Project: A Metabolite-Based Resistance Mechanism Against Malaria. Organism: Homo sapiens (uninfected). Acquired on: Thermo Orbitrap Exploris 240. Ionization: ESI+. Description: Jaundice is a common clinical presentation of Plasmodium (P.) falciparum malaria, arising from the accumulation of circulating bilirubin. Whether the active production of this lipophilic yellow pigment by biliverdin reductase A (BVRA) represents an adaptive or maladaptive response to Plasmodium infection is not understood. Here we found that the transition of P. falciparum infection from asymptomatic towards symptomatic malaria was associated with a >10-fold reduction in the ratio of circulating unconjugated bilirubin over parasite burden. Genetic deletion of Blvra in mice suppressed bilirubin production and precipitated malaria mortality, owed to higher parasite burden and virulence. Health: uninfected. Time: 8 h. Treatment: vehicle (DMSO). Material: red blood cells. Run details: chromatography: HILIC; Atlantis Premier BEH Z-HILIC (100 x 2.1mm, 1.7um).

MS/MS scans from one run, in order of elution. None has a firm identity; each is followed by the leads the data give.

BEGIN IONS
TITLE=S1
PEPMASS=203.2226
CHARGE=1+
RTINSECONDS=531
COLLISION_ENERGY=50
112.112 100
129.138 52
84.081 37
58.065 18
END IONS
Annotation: [M+H]+ of C10H26N4: Spermine, NCCCNCCCCNCCCN. Class: Organonitrogen compounds.
Ranked candidates for C10H26N4 [M+H]+: Spermine, NCCCNCCCCNCCCN: 0.93; none of these: 0.07
Annotated peaks: 129.138 = C7H17N2+ (C3H10N2 lost); 84.081 = C5H10N+; 58.065 = C3H8N+

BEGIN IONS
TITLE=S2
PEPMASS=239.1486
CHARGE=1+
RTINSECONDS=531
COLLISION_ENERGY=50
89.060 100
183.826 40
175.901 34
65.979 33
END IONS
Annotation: Ion formula C10H23O6+; adduct and structure open. Some main peaks are unassigned, so the spectrum may be mixed.

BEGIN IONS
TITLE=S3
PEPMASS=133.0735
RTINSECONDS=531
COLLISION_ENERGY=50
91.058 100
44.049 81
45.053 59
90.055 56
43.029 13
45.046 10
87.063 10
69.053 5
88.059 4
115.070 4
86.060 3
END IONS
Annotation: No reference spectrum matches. No confident formula. The spectrum may be mixed.

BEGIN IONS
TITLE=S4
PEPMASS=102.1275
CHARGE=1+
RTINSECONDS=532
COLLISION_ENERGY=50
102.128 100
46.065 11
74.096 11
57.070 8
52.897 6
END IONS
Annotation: Likely formula C6H15N ([M+H]+, ion C6H16N+). Class: Organonitrogen compounds.
Ranked candidates for C6H15N [M+H]+: Triethylamine, CCN(CC)CC: 0.46; hexylamine, CCCCCCN: 0.09; N,N-dimethylbutylamine, CCCCN(C)C: 0.04; none of these: 0.41
Annotated peaks: 102.128 = C6H16N+ (precursor); 74.096 = C4H12N+ (C2H4 lost); 57.070 = C4H9+ (C2H7N lost); 46.065 = C2H8N+ (C4H8 lost)

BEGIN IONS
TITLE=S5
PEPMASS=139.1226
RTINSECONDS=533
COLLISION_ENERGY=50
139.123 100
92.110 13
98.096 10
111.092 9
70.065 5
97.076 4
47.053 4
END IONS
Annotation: Ion formula C8H15N2+; adduct and structure open.
Annotated peaks: 139.123 = C8H15N2+ (precursor); 111.092 = C6H11N2+ (C2H4 lost); 98.096 = C6H12N+ (C2H3N lost); 97.076 = C5H9N2+ (C3H6 lost); 70.065 = C4H8N+ (C4H7N lost)

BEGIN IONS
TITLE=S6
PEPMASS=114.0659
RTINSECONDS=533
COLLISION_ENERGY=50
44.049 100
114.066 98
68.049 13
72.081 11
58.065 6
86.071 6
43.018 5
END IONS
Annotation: [M+H]+ of C4H7N3O, probably Creatinine, CN1CC(=O)NC1=N. Class: Carboxylic acids and derivatives.
Ranked candidates for C4H7N3O [M+H]+: Creatinine, CN1CC(=O)NC1=N: 0.87; none of these: 0.13
Annotated peaks: 114.066 = C4H8N3O+ (precursor); 86.071 = C3H8N3+ (CO lost); 58.065 = C3H8N+ (CN2O lost); 44.049 = C2H6N+ (C2H2N2O lost); 43.018 = C2H3O+ (C2H5N3 lost)

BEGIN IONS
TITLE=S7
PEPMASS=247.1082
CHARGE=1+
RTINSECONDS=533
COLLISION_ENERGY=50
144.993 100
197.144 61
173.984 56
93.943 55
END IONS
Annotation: Ion formula C8H20N2NaO3S+; adduct and structure open. This ion alone may not settle the call. Some main peaks are unassigned, so the spectrum may be mixed.

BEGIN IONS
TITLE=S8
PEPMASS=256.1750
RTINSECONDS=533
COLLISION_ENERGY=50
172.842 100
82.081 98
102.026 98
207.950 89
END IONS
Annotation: Ion formula C10H26NO6+; adduct and structure open. This ion alone may not settle the call. Some main peaks are unassigned, so the spectrum may be mixed.

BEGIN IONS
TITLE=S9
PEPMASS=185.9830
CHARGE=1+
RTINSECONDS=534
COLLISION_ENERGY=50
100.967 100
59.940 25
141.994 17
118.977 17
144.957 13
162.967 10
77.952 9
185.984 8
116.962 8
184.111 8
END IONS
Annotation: Reads as inorganic or metal-containing ion.

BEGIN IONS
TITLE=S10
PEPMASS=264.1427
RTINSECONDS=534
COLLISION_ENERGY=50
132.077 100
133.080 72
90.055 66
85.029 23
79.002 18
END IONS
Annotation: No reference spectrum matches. No confident formula. The spectrum may be mixed.

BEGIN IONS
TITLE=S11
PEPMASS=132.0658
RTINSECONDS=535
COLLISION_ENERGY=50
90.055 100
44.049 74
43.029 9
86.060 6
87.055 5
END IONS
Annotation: Likely formula C5H9NO3 ([M+H]+, ion C5H10NO3+). This scan alone may not settle the call. The spectrum may be mixed.
Ranked candidates for C5H9NO3 [M+H]+: N-acetylalanine, CC(=O)NC(C)C(=O)O: 0.44; none of these: 0.56
Annotated peaks: 90.055 = C3H8NO2+ (C2H2O lost); 86.060 = C4H8NO+ (CH2O2 lost); 44.049 = C2H6N+ (C3H4O3 lost)

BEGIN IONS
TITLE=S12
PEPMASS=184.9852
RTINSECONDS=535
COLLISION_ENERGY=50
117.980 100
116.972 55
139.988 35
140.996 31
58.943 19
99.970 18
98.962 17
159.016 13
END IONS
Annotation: Reads as inorganic or metal-containing ion.

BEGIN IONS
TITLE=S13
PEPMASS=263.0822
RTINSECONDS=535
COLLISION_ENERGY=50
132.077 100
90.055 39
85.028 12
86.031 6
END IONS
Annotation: Best ion formula, uncertain: C8H20KN2O3S+. This ion alone may not settle the call. The spectrum may be mixed.

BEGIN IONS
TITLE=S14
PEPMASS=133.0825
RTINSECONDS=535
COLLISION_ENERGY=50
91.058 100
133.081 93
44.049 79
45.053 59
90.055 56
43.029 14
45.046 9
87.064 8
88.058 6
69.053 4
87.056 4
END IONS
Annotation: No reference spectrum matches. No confident formula.

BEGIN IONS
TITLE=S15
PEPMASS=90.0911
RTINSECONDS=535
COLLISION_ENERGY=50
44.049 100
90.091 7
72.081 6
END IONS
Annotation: Likely formula C4H11NO ([M+H]+, ion C4H12NO+). The spectrum may be mixed.
Ranked candidates for C4H11NO [M+H]+: Dimethylethanolamine, CN(C)CCO: 0.41; 2-(ethylamino)ethanol, CCNCCO: 0.05; none of these: 0.54
Annotated peaks: 90.091 = C4H12NO+ (precursor); 72.081 = C4H10N+ (H2O lost); 44.049 = C2H6N+ (C2H6O lost)

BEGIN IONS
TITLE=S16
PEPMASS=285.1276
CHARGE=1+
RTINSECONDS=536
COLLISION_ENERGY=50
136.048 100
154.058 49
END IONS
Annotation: Tentatively Creatine, CN(CC(=O)O)C(=N)N (C4H9N3O2, [2M+Na]+). Class: Carboxylic acids and derivatives. This ion alone may not settle the call.
Annotated peaks: 154.058 = C4H9N3NaO2+; 136.048 = C4H7N3NaO+

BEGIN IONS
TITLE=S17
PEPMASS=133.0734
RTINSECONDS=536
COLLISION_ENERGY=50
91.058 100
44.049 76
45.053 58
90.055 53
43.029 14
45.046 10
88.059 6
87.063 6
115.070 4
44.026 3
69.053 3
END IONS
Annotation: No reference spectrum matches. No confident formula. The spectrum may be mixed.

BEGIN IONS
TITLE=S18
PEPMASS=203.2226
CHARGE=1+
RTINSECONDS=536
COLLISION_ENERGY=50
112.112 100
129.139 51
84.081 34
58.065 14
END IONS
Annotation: [M+H]+ of C10H26N4: Spermine, NCCCNCCCCNCCCN. Some main peaks are unassigned, so the spectrum may be mixed.

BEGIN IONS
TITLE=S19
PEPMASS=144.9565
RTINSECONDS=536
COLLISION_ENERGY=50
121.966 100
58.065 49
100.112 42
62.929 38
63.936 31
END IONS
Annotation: Reads as inorganic or metal-containing ion.
